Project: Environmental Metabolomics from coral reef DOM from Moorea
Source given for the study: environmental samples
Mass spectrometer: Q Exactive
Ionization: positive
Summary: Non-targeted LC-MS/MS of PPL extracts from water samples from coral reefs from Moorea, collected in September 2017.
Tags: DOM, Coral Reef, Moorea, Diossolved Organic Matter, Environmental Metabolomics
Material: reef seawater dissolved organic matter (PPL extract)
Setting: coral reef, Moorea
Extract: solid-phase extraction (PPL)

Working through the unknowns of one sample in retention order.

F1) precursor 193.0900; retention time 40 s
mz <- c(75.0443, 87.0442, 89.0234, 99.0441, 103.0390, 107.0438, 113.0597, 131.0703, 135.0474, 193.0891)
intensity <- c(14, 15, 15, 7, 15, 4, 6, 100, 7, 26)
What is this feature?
Likely formula C8H17O3S ([M]+, ion C8H17O3S+). Confidence 0.72.
Peaks: 75.0443: C3H7O2+; 87.0442: C4H7O2+; 89.0234: C3H5O3+; 99.0441: C5H7O2+ (loss of C3H10OS); 103.0390: C4H7O3+ (loss of C4H10S); 113.0597: C6H9O2+ (loss of C2H8OS); 131.0703: C6H11O3+ (loss of C2H6S); 135.0474: C5H11O2S+ (loss of C3H6O); 193.0891: C8H17O3S+ (precursor)
Candidates for C8H17O3S [M]+, with the chance of each: COC(=O)C(O)CCC[S+](C)C (in silico) 12%; COC(=O)C(CC[S+](C)C)OC (in silico) 3%; something else 85%

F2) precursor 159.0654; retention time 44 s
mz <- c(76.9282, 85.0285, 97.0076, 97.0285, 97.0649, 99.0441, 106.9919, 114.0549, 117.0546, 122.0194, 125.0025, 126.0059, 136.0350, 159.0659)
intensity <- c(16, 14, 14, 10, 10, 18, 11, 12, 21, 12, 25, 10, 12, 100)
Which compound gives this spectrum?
Likely formula C7H10O4 ([M+H]+, ion C7H11O4+).

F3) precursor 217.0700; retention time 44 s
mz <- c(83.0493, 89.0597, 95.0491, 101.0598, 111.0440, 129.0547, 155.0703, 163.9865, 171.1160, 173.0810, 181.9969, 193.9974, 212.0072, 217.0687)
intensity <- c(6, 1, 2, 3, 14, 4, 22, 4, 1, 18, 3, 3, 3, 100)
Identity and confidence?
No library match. Formula candidates: C9H13O6+ 0.21. Precursor loses CO2 to 173.0810. Low-mass fragments fit 173.0810 C8H13O4+, 155.0703 C8H11O3+, 129.0547 C6H9O3+, 111.0440 C6H7O2+, 101.0598 C5H9O2+, 95.0491 C6H7O+, 89.0597 C4H9O2+, 83.0493 C5H7O+.

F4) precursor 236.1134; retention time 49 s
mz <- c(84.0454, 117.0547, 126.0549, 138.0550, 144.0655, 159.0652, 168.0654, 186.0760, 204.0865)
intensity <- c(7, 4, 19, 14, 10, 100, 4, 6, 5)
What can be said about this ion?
Likely formula C9H17NO6 ([M+H]+, ion C9H18NO6+). Confidence 0.89.
Peaks: 84.0454: C4H6NO+; 117.0547: C5H9O3+; 126.0549: C6H8NO2+; 138.0550: C7H8NO2+ (loss of C2H10O4); 144.0655: C6H10NO3+ (loss of C3H8O3); 159.0652: C7H11O4+ (loss of C2H7NO2); 186.0760: C8H12NO4+ (loss of CH6O2); 204.0865: C8H14NO5+ (loss of CH4O)

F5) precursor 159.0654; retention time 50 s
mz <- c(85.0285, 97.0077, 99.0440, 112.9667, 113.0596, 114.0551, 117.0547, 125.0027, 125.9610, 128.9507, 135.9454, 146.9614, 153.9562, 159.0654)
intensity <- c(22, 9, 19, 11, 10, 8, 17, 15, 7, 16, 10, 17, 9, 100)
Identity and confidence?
Likely formula C7H10O4 ([M+H]+, ion C7H11O4+).

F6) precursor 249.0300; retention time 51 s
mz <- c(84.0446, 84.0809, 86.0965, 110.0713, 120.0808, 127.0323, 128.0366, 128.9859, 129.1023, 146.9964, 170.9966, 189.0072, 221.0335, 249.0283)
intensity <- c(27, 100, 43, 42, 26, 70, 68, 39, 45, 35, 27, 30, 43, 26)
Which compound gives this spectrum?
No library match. Formula: undetermined. Low-mass fragments fit 110.0713 C5H8N3+, 84.0446 C4H6NO+. Commonly read as 110.0713 (histidine immonium), 84.0446 (glutamate or glutamine fragment), though other structures fit.

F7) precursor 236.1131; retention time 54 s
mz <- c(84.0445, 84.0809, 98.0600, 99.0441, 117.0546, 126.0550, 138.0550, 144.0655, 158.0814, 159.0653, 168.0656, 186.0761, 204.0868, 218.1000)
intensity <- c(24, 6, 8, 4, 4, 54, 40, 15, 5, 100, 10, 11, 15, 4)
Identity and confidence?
Likely formula C9H17NO6 ([M+H]+, ion C9H18NO6+). Confidence 0.90.
Peaks: 84.0445: C4H6NO+; 84.0809: C5H10N+; 98.0600: C5H8NO+; 117.0546: C5H9O3+; 126.0550: C6H8NO2+; 138.0550: C7H8NO2+ (loss of C2H10O4); 144.0655: C6H10NO3+ (loss of C3H8O3); 158.0814: C7H12NO3+ (loss of C2H6O3); 159.0653: C7H11O4+ (loss of C2H7NO2); 168.0656: C8H10NO3+ (loss of CH8O3); 186.0761: C8H12NO4+ (loss of CH6O2); 204.0868: C8H14NO5+ (loss of CH4O)

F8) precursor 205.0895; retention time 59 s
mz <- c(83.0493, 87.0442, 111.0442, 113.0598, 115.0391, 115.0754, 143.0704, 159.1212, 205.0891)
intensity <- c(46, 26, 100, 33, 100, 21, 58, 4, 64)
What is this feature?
Tentative composition C9H17O3S+. Confidence 0.60.
Peaks: 83.0493: C5H7O+; 87.0442: C4H7O2+; 111.0442: C6H7O2+ (loss of C3H10OS); 113.0598: C6H9O2+ (loss of C3H8OS); 115.0391: C5H7O3+ (loss of C4H10S); 115.0754: C6H11O2+ (loss of C3H6OS); 143.0704: C7H11O3+ (loss of C2H6S); 205.0891: C9H17O3S+ (precursor)
Candidates for C9H17O3S [M]+, with the chance of each: COC(=O)CCC(=O)CC[S+](C)C (in silico) 14%; something else 86%
